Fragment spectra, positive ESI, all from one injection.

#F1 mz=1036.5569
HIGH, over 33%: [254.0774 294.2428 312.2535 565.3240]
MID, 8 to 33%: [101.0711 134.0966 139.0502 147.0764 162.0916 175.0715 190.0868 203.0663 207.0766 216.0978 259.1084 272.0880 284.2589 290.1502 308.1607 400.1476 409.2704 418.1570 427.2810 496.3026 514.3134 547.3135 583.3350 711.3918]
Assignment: By mass alone: 147.0764 C5H11N2O3+, 139.0502 C6H7N2O2+, 134.0966 C9H12N+, 101.0711 C4H9N2O+. Elutes at 6.4 min.

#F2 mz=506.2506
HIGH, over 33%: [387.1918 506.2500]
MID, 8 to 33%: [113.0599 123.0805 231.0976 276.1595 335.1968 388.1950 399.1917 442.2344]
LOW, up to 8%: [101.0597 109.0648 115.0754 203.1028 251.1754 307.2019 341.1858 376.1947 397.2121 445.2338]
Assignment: Ion C25H36N3O8+, likely [M+H]+ of C25H35N3O8; structure open. Elutes at 6.4 min.
Peak assignments: m/z 101.0597 C5H9O2+; m/z 109.0648 C7H9O+; m/z 113.0599 C6H9O2+; m/z 115.0754 C6H11O2+; m/z 123.0805 C8H11O+; m/z 203.1028 C8H15N2O4+; m/z 231.0976 C9H15N2O5+; m/z 251.1754 C14H23N2O2+; m/z 276.1595 C16H22NO3+; m/z 307.2019 C17H27N2O3+; m/z 335.1968 C18H27N2O4+; m/z 341.1858 C20H25N2O3+; m/z 376.1947 C17H30NO8+; m/z 387.1918 C21H27N2O5+; m/z 397.2121 C23H29N2O4+; m/z 399.1917 C22H27N2O5+; m/z 442.2344 C24H32N3O5+ (CH2O2 + H2O lost); m/z 445.2338 C24H33N2O6+ (CH3NO2 lost); m/z 506.2500 C25H36N3O8+ (precursor)

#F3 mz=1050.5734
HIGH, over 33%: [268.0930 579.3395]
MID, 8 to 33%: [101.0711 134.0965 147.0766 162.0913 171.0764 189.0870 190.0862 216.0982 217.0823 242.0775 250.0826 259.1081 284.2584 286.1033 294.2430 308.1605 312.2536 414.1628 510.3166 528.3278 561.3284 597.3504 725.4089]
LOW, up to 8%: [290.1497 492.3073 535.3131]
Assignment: By mass alone: 171.0764 C7H11N2O3+, 147.0766 C5H11N2O3+, 134.0965 C9H12N+, 101.0711 C4H9N2O+. Elutes at 6.5 min.

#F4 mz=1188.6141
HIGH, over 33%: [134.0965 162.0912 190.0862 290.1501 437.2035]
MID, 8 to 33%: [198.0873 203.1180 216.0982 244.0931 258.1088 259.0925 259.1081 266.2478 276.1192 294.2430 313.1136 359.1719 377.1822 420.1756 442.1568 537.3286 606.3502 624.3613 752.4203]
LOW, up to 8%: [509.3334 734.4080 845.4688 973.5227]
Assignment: By mass alone: 134.0965 C9H12N+. Elutes at 6.6 min.

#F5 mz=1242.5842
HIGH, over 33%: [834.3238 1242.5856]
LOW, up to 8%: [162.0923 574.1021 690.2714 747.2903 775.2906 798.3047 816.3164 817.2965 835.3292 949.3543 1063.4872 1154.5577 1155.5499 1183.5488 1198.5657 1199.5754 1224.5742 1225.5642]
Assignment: Best ion formula, uncertain: C55H85N11NaO20+. Another ion of the same compound would help confirm this. Elutes at 6.6 min.
Peak assignments: m/z 162.0923 C10H12NO+; m/z 1199.5754 C54H84N10NaO19+ (HNCO lost); m/z 1224.5742 C55H83N11NaO19+ (H2O lost); m/z 1225.5642 C55H82N10NaO20+ (NH3 lost); m/z 1242.5856 C55H85N11NaO20+ (precursor)

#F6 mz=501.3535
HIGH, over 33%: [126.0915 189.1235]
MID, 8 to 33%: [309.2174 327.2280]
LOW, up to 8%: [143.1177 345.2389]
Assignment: Best ion formula, uncertain: C26H49N2O7+. Elutes at 6.6 min.
Peak assignments: m/z 126.0915 C7H12NO+; m/z 143.1177 C7H15N2O+; m/z 189.1235 C8H17N2O3+; m/z 309.2174 C17H29N2O3+; m/z 327.2280 C17H31N2O4+; m/z 345.2389 C17H33N2O5+

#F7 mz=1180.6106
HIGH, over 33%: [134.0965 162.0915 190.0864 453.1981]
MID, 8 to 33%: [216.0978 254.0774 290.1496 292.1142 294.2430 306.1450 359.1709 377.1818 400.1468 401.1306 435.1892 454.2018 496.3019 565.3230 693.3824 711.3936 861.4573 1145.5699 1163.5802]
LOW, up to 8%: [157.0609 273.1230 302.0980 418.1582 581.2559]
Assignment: Neutral losses: H2O + NH3 to 1145.5699. By mass alone: 157.0609 C6H9N2O3+, 134.0965 C9H12N+. Elutes at 6.6 min.

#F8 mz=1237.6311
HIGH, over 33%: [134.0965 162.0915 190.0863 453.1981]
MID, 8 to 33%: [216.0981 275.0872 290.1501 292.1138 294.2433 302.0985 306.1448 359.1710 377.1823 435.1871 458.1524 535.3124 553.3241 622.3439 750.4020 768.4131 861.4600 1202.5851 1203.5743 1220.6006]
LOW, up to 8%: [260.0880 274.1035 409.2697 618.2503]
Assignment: Ion C55H89N12O20+, likely [M+NH4]+ of C55H85N11O20; structure open. Elutes at 6.6 min.
Peak assignments: m/z 134.0965 C9H12N+; m/z 162.0915 C10H12NO+; m/z 190.0863 C11H12NO2+; m/z 275.0872 C10H15N2O7+; m/z 290.1501 C15H20N3O3+; m/z 294.2433 C18H32NO2+; m/z 1220.6006 C55H86N11O20+ (NH3 lost)

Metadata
Organism: Streptomyces sp.
MS platform: Q Exactive
Study design: Culture extracts of about 100 Streptomyces strains grown on ISP-2 agar medium were profiled by untargeted LC-MS/MS to expand public MS/MS data on actinomycete natural products. The design is a survey of many strains, with no treatment comparison.
Extract: methanol
Method: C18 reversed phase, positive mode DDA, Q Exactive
Material: culture extract
Time: 14 days
Medium: ISP-2 agar
Title: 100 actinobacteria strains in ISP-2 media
